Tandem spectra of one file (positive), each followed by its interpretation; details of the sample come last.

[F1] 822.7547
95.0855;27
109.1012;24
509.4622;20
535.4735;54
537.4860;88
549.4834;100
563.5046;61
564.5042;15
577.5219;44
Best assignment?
The ion is C51H100NO6+. tR 21.1 min. Energy setting: 30.

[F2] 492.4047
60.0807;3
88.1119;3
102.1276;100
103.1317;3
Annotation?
Ion formula probably C30H54NO4+. Estimated probability 0.65. tR 21.1 min. Energy setting: 30.
Assigned peaks: 102.1276 C6H16N+

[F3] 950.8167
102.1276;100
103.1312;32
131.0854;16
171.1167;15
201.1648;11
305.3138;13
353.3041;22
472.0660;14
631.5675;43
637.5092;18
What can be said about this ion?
Ion formula probably C61H108NO6+. Estimated probability 0.76. tR 21.1 min. Energy setting: 30.
Assigned peaks: 131.0854 C10H11+; 171.1167 C13H15+; 353.3041 C22H41O3+; 631.5675 C44H73NO+•

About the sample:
Species: Caenorhabditis elegans
Mass spectrometer: Thermo Orbitrap ID-X Tribrid
Method: positive mode lipidomics, C18
Material: whole worms (day 1 adults)
Medium: NGM plates with OP50, 51 mM NaCl
Time: day 1 adult
Genotype: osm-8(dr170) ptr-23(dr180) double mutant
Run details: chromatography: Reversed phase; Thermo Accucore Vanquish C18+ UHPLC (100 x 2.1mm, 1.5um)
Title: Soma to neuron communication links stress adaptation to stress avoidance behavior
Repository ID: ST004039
